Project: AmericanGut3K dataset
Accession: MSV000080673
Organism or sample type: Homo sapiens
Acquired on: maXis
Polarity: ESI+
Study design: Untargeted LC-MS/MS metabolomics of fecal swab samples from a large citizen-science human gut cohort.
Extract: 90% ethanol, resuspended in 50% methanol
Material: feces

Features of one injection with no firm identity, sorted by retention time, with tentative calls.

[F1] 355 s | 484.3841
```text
1. peak_mz: 467.3565 relInt: 100 ann: C24H51O8+
2. peak_mz: 484.3842 relInt: 59 ann: C24H54NO8+ precursor
3. peak_mz: 133.0863 relInt: 36
4. peak_mz: 89.0605 relInt: 34 ann: C4H9O2+
5. peak_mz: 327.2047 relInt: 30
6. peak_mz: 468.3589 relInt: 24
7. peak_mz: 177.1133 relInt: 24
8. peak_mz: 85.1018 relInt: 11 ann: C6H13+
9. peak_mz: 328.2060 relInt: 8
10. peak_mz: 273.2418 relInt: 8
11. peak_mz: 99.1184 relInt: 7
12. peak_mz: 185.1906 relInt: 6 ann: C12H25O+
13. peak_mz: 469.3737 relInt: 5
14. peak_mz: 229.2100 relInt: 4
15. peak_mz: 219.1140 relInt: 4
16. peak_mz: 117.0922 relInt: 4
17. peak_mz: 221.1376 relInt: 4
18. peak_mz: 134.0932 relInt: 3
```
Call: Ion C24H54NO8+, likely [M+NH4]+ of C24H50O8; structure open. This scan alone may not settle the call.
Possible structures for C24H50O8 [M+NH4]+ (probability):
CCCCCCCCCCOCCOCCOCCOCCOCCOCCOCCO (0.24)
CCCCCCCCCCC(O)COCCOCCOCCOCCOCCOCCO (0.04)
CCCCCC(CCCC)OCCOCCOCCOCCOCCOCCOCCO (0.03)
none of these (0.69)

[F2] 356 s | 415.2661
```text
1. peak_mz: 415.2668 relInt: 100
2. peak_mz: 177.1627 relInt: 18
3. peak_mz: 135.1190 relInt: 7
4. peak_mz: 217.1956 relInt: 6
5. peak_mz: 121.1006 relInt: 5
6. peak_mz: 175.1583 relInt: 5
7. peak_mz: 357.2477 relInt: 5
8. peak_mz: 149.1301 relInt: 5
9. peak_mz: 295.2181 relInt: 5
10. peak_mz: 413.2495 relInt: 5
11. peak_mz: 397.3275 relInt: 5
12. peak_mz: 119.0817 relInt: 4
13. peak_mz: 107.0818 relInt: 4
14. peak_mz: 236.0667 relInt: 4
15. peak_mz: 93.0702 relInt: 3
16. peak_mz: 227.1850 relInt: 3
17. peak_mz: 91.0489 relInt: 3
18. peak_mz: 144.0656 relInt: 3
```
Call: Best ion formula, uncertain: C22H39O7+. This scan alone may not settle the call.

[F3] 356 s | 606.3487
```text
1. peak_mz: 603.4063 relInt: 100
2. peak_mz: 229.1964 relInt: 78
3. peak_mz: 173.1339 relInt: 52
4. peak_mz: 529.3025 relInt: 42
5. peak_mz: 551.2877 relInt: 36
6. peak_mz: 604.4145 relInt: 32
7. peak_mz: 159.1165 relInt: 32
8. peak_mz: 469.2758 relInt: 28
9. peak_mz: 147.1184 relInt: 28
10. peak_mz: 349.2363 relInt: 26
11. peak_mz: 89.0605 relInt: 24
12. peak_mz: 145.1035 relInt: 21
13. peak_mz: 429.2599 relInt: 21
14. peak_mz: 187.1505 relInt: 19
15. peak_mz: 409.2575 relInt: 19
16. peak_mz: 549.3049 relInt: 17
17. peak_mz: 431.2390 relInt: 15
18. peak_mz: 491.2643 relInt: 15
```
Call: Best ion formula, uncertain: C29H52NO12+. This scan alone may not settle the call.

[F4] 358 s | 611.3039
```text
1. peak_mz: 611.3054 relInt: 100 ann: C29H48NaO12+ precursor
2. peak_mz: 551.2867 relInt: 33 ann: C29H43O10+
3. peak_mz: 491.2632 relInt: 14
4. peak_mz: 609.3265 relInt: 13
5. peak_mz: 552.2833 relInt: 12
6. peak_mz: 371.2205 relInt: 10 ann: C21H32NaO4+
7. peak_mz: 229.1955 relInt: 7 ann: C17H25+
8. peak_mz: 431.2396 relInt: 7 ann: C23H36NaO6+
9. peak_mz: 173.1336 relInt: 5
10. peak_mz: 489.2841 relInt: 4
11. peak_mz: 492.2687 relInt: 4
12. peak_mz: 549.3077 relInt: 4
13. peak_mz: 121.1016 relInt: 4 ann: C9H13+
14. peak_mz: 311.1974 relInt: 3 ann: C19H28NaO2+
15. peak_mz: 131.0859 relInt: 3 ann: C10H11+
16. peak_mz: 429.2648 relInt: 3 ann: C26H37O5+
17. peak_mz: 289.2196 relInt: 3
18. peak_mz: 147.1152 relInt: 3
```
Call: Best ion formula, uncertain: C29H48NaO12+. This scan alone may not settle the call.

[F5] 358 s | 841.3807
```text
1. peak_mz: 841.3812 relInt: 100 ann: C41H54N8NaO10+ precursor
2. peak_mz: 839.4055 relInt: 23
3. peak_mz: 502.2939 relInt: 22
4. peak_mz: 781.3621 relInt: 20 ann: C39H50N8NaO8+
5. peak_mz: 459.2475 relInt: 19
6. peak_mz: 279.2121 relInt: 15 ann: C10H27N6O3+
7. peak_mz: 721.3358 relInt: 7
8. peak_mz: 782.3548 relInt: 7 ann: C40H51N6NaO9+•
9. peak_mz: 779.3795 relInt: 6
10. peak_mz: 339.2307 relInt: 6
11. peak_mz: 661.3148 relInt: 6
12. peak_mz: 159.1169 relInt: 5 ann: C12H15+
13. peak_mz: 503.2941 relInt: 5
14. peak_mz: 541.2788 relInt: 4
15. peak_mz: 197.1337 relInt: 4
16. peak_mz: 339.2896 relInt: 4 ann: C21H39O3+
17. peak_mz: 599.3143 relInt: 4
18. peak_mz: 460.2615 relInt: 4
```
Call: Best ion formula, uncertain: C41H54N8NaO10+. This scan alone may not settle the call.

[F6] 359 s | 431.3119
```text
1. peak_mz: 326.2699 relInt: 100 ann: C19H36NO3+
2. peak_mz: 413.2990 relInt: 72 ann: C22H41N2O5+
3. peak_mz: 145.0618 relInt: 42
4. peak_mz: 163.0728 relInt: 29
5. peak_mz: 106.0509 relInt: 28
6. peak_mz: 251.2389 relInt: 26
7. peak_mz: 414.3049 relInt: 22
8. peak_mz: 327.2685 relInt: 19
9. peak_mz: 308.2559 relInt: 17 ann: C19H34NO2+
10. peak_mz: 280.2632 relInt: 15 ann: C18H34NO+
11. peak_mz: 135.1186 relInt: 14
12. peak_mz: 298.2738 relInt: 12 ann: C18H36NO2+
13. peak_mz: 395.2809 relInt: 10
14. peak_mz: 167.1434 relInt: 9 ann: C11H19O+
15. peak_mz: 193.1210 relInt: 8 ann: C12H17O2+
16. peak_mz: 357.2321 relInt: 7
17. peak_mz: 88.0396 relInt: 7 ann: C3H6NO2+
18. peak_mz: 97.0625 relInt: 7
```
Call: Best ion formula, uncertain: C22H43N2O6+. This scan alone may not settle the call.

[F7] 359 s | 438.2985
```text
1. peak_mz: 438.2969 relInt: 100 ann: C21H45NO6P+ precursor
2. peak_mz: 266.2848 relInt: 73 ann: C18H36N+
3. peak_mz: 284.2950 relInt: 24 ann: C18H38NO+
4. peak_mz: 267.2848 relInt: 16
5. peak_mz: 379.2067 relInt: 14
6. peak_mz: 377.2228 relInt: 8
7. peak_mz: 420.2977 relInt: 7
8. peak_mz: 81.0703 relInt: 7 ann: C6H9+
9. peak_mz: 395.2610 relInt: 5
10. peak_mz: 83.0852 relInt: 5 ann: C6H11+
11. peak_mz: 121.1003 relInt: 5 ann: C9H13+
12. peak_mz: 93.0706 relInt: 5 ann: C7H9+
13. peak_mz: 98.9804 relInt: 5
14. peak_mz: 141.1656 relInt: 5
15. peak_mz: 113.9227 relInt: 4
16. peak_mz: 198.0486 relInt: 4
17. peak_mz: 95.0476 relInt: 4
18. peak_mz: 179.9236 relInt: 3
```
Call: A weak lead: LPE O-16:1, C21H44NO6P, [M+H]+.

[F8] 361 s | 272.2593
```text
1. peak_mz: 230.2484 relInt: 100 ann: C14H32NO+
2. peak_mz: 272.2589 relInt: 70 ann: C16H34NO2+ precursor
3. peak_mz: 212.2407 relInt: 10
4. peak_mz: 254.2478 relInt: 10 ann: C16H32NO+
5. peak_mz: 231.2502 relInt: 8
6. peak_mz: 213.2426 relInt: 6
7. peak_mz: 87.0471 relInt: 5
8. peak_mz: 95.0848 relInt: 3
9. peak_mz: 201.1707 relInt: 3
10. peak_mz: 123.0815 relInt: 3
11. peak_mz: 253.2180 relInt: 3
12. peak_mz: 203.1824 relInt: 3
13. peak_mz: 109.0988 relInt: 2
14. peak_mz: 189.1309 relInt: 2
15. peak_mz: 232.9562 relInt: 2
16. peak_mz: 230.0451 relInt: 2
17. peak_mz: 270.3127 relInt: 2
18. peak_mz: 255.2517 relInt: 2
```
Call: Composition C16H34NO2+; not identified further. This scan alone may not settle the call.
Possible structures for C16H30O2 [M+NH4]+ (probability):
Dodecyl methacrylate, C=C(C)C(=O)OCCCCCCCCCCCC (0.16)
none of these (0.84)

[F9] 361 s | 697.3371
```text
1. peak_mz: 697.3411 relInt: 100 ann: C33H54NaO14+ precursor
2. peak_mz: 695.3621 relInt: 56
3. peak_mz: 637.3182 relInt: 23 ann: C31H50NaO12+
4. peak_mz: 577.2971 relInt: 17
5. peak_mz: 635.3397 relInt: 14 ann: C32H52NaO11+
6. peak_mz: 638.3271 relInt: 12
7. peak_mz: 517.2780 relInt: 9 ann: C27H42NaO8+
8. peak_mz: 636.3428 relInt: 8 ann: C32H53NaO11+•
9. peak_mz: 255.2115 relInt: 8 ann: C19H27+
10. peak_mz: 397.2396 relInt: 7
11. peak_mz: 89.0599 relInt: 6 ann: C4H9O2+
12. peak_mz: 578.3143 relInt: 6
13. peak_mz: 575.3182 relInt: 6
14. peak_mz: 457.2605 relInt: 5 ann: C20H41O11+
15. peak_mz: 177.1157 relInt: 5
16. peak_mz: 133.0906 relInt: 5
17. peak_mz: 145.1021 relInt: 5
18. peak_mz: 515.2934 relInt: 5
```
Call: Best ion formula, uncertain: C33H54NaO14+. This scan alone may not settle the call.

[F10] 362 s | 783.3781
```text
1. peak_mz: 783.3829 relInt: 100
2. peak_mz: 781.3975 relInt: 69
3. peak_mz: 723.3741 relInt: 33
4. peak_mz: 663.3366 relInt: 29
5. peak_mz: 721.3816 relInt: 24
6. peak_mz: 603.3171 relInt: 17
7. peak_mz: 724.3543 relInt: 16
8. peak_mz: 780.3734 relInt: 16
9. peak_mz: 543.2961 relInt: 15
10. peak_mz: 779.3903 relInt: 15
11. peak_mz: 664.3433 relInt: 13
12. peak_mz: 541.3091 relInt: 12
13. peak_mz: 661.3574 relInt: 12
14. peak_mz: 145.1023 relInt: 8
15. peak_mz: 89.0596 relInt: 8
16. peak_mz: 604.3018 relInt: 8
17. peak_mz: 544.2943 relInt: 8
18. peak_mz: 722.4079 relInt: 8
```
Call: Losses from the precursor: C6H12O6 to 603.3171. Fragments with one fitting formula: 89.0596 C4H9O2+. No formula scored well. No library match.

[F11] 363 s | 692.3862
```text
1. peak_mz: 255.2113 relInt: 100 ann: C19H27+
2. peak_mz: 615.3329 relInt: 67 ann: C31H51O12+
3. peak_mz: 577.2984 relInt: 64 ann: C31H45O10+
4. peak_mz: 637.3185 relInt: 55
5. peak_mz: 616.3373 relInt: 40
6. peak_mz: 635.3421 relInt: 39
7. peak_mz: 185.1351 relInt: 38
8. peak_mz: 692.3891 relInt: 36 ann: C33H58NO14+ precursor
9. peak_mz: 145.1010 relInt: 35 ann: C11H13+
10. peak_mz: 517.2673 relInt: 34
11. peak_mz: 315.2320 relInt: 33 ann: C21H31O2+
12. peak_mz: 689.4412 relInt: 30
13. peak_mz: 89.0602 relInt: 30 ann: C4H9O2+
14. peak_mz: 147.1183 relInt: 29
15. peak_mz: 397.2327 relInt: 29
16. peak_mz: 575.3195 relInt: 29 ann: C32H47O9+
17. peak_mz: 173.1329 relInt: 28 ann: C13H17+
18. peak_mz: 171.1171 relInt: 27 ann: C13H15+
```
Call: Best ion formula, uncertain: C33H58NO14+. This scan alone may not settle the call.

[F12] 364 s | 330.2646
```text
1. peak_mz: 312.2531 relInt: 100 ann: C18H34NO3+
2. peak_mz: 76.0403 relInt: 92
3. peak_mz: 330.2651 relInt: 38 ann: C18H36NO4+ precursor
4. peak_mz: 121.1014 relInt: 20 ann: C9H13+
5. peak_mz: 95.0863 relInt: 17 ann: C7H11+
6. peak_mz: 219.2118 relInt: 14
7. peak_mz: 97.0998 relInt: 12
8. peak_mz: 83.0874 relInt: 12
9. peak_mz: 313.2609 relInt: 11
10. peak_mz: 237.2224 relInt: 10
11. peak_mz: 135.1163 relInt: 10 ann: C10H15+
12. peak_mz: 109.1018 relInt: 7 ann: C8H13+
13. peak_mz: 149.1348 relInt: 7
14. peak_mz: 107.0860 relInt: 5 ann: C8H11+
15. peak_mz: 137.1316 relInt: 4 ann: C10H17+
16. peak_mz: 136.1364 relInt: 4
17. peak_mz: 97.0657 relInt: 4
18. peak_mz: 209.1930 relInt: 4
```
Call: Ion C18H36NO4+, likely [M+H]+ of C18H35NO4; structure open. This scan alone may not settle the call.
Possible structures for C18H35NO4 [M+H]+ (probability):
3-hydroxyhexadecanoyl glycine, CCCCCCCCCCCCCC(O)CC(=O)NCC(=O)O (0.13)
none of these (0.87)

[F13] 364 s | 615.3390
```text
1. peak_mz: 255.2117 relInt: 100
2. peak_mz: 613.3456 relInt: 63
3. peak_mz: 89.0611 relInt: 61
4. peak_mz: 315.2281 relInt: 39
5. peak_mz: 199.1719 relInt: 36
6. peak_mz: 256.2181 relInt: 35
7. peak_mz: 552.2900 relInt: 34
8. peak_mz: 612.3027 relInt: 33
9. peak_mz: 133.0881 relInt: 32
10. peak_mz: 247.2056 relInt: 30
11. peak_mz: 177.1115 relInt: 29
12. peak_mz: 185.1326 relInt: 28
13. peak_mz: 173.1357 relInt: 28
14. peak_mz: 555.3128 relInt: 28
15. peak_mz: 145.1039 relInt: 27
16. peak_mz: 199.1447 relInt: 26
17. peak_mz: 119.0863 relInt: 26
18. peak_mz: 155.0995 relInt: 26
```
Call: Fragments with one fitting formula: 119.0863 C9H11+. No formula scored well. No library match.

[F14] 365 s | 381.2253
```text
1. peak_mz: 381.2259 relInt: 100 ann: C19H34NaO6+ precursor
2. peak_mz: 321.2021 relInt: 34 ann: C17H30NaO4+
3. peak_mz: 322.2147 relInt: 10 ann: C19H30O4+•
4. peak_mz: 341.2101 relInt: 5
5. peak_mz: 185.0293 relInt: 4
6. peak_mz: 261.1823 relInt: 4 ann: C15H26NaO2+
7. peak_mz: 255.1121 relInt: 4
8. peak_mz: 350.0697 relInt: 3
9. peak_mz: 97.0996 relInt: 3
10. peak_mz: 132.9590 relInt: 3
11. peak_mz: 186.9745 relInt: 3
12. peak_mz: 123.1146 relInt: 3
13. peak_mz: 195.1209 relInt: 3
14. peak_mz: 379.1863 relInt: 3
15. peak_mz: 156.0782 relInt: 2
16. peak_mz: 121.0656 relInt: 2
17. peak_mz: 249.1586 relInt: 2
18. peak_mz: 211.1874 relInt: 2
```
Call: Best ion formula, uncertain: C19H34NaO6+. This scan alone may not settle the call.

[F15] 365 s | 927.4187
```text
1. peak_mz: 927.4207 relInt: 100 ann: C43H68NaO20+ precursor
2. peak_mz: 925.4436 relInt: 17
3. peak_mz: 867.4027 relInt: 16 ann: C43H63O18+
4. peak_mz: 865.4164 relInt: 8 ann: C42H66NaO17+
5. peak_mz: 807.3751 relInt: 8
6. peak_mz: 305.2249 relInt: 8
7. peak_mz: 868.3965 relInt: 7
8. peak_mz: 567.2986 relInt: 5
9. peak_mz: 687.3369 relInt: 5
10. peak_mz: 221.1358 relInt: 4
11. peak_mz: 627.3099 relInt: 4 ann: C33H48NaO10+
12. peak_mz: 183.1179 relInt: 4
13. peak_mz: 121.1010 relInt: 4 ann: C9H13+
14. peak_mz: 925.5482 relInt: 3
15. peak_mz: 747.3656 relInt: 3
16. peak_mz: 249.1654 relInt: 3
17. peak_mz: 869.4186 relInt: 3 ann: C43H65O18+
18. peak_mz: 748.3562 relInt: 3
```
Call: Best ion formula, uncertain: C43H68NaO20+.
